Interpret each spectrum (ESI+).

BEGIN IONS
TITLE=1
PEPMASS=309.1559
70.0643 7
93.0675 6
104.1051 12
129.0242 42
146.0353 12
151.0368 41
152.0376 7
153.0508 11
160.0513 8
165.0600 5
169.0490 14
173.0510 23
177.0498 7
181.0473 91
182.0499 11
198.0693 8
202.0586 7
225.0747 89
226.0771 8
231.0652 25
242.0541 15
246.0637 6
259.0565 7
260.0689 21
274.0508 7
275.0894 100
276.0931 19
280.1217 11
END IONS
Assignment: Low-mass fragments fit 104.1051 C5H14NO+, 70.0643 C4H8N+. No confident formula. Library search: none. Retention time: 2.1 min.

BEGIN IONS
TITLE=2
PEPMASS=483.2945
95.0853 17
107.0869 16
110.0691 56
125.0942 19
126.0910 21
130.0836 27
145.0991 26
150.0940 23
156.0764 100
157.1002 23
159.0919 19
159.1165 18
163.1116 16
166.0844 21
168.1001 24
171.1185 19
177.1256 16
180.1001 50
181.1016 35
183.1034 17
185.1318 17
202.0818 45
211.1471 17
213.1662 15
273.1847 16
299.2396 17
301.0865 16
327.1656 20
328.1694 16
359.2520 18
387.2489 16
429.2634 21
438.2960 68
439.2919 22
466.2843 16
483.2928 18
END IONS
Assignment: Losses from the precursor: 3 H2O to 429.2634. Low-mass fragments fit 95.0853 C7H11+. No confident formula. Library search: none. Retention time: 3.7 min.

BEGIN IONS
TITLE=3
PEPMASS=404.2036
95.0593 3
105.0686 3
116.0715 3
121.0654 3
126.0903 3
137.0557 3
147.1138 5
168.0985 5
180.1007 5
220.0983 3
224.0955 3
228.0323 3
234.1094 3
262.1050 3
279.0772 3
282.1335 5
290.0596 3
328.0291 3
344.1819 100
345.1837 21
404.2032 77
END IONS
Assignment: Ion formula probably C20H31NNaO6+. Retention time: 3.9 min.
Peak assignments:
m/z 404.2032 C20H31NNaO6+ (precursor)
m/z 282.1335 C14H20NO5+
m/z 180.1007 C10H14NO2+

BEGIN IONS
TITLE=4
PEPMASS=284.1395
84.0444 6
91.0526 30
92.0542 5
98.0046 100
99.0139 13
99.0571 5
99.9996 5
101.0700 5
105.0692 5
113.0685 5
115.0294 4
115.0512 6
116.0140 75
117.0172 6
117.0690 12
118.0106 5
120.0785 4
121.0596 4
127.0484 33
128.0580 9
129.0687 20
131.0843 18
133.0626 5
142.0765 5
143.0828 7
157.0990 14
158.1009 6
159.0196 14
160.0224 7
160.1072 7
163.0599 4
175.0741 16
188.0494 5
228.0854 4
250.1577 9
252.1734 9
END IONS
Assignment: Low-mass fragments fit 117.0690 C9H9+, 105.0692 C8H9+, 101.0700 C4H9N2O+, 84.0444 C4H6NO+. No confident formula. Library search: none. Retention time: 4.3 min.

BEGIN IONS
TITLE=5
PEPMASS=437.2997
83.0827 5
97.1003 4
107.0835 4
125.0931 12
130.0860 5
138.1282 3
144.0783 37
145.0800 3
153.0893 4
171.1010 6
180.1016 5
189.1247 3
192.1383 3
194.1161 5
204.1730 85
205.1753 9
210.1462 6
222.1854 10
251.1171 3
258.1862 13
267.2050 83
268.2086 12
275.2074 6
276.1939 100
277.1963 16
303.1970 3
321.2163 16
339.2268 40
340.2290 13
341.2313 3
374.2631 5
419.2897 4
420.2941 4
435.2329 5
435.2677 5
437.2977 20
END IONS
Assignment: Ion formula probably C24H41N2O5+. Retention time: 5.1 min.
Peak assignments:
m/z 437.2977 C24H41N2O5+ (precursor)
m/z 419.2897 C24H39N2O4+ (loss of H2O)
m/z 374.2631 C23H36NO3+ (loss of CH5NO2)
m/z 276.1939 C17H26NO2+
m/z 275.2074 C17H27N2O+
m/z 267.2050 C15H27N2O2+
m/z 210.1462 C12H20NO2+
m/z 204.1730 C14H22N+
m/z 194.1161 C11H16NO2+
m/z 180.1016 C10H14NO2+
m/z 171.1010 C9H15O3+
m/z 144.0783 C10H10N+
m/z 130.0860 C6H12NO2+
m/z 125.0931 C8H13O+
m/z 97.1003 C7H13+

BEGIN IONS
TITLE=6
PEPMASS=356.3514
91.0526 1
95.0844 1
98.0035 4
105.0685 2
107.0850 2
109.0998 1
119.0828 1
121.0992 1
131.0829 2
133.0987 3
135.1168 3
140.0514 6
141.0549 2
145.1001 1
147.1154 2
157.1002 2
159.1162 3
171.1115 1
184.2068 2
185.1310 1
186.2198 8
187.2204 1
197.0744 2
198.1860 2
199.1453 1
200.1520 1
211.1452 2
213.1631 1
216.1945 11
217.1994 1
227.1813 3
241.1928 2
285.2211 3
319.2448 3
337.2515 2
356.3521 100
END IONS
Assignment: Ion formula probably C22H46NO2+. Retention time: 5.7 min.

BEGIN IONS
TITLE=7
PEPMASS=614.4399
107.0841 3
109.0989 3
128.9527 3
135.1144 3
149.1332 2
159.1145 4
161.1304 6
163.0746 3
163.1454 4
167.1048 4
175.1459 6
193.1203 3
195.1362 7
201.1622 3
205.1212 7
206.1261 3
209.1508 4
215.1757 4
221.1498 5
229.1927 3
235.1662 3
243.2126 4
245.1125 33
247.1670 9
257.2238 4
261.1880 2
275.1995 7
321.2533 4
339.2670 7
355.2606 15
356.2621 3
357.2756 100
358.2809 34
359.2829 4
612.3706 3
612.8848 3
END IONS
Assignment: Ranked ion formulas (unconfirmed): C37H60NO6+ (score 0.33, explains 97%). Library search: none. Retention time: 7.4 min.

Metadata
Sample origin: Homo sapiens
MS platform: maXis
Preparation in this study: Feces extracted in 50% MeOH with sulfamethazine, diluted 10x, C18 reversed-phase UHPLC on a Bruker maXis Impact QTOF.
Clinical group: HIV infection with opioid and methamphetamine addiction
Extract: 50% methanol
Method: C18 RP-UHPLC, Bruker maXis Impact
Treatment: no buffer
Material: feces
Project: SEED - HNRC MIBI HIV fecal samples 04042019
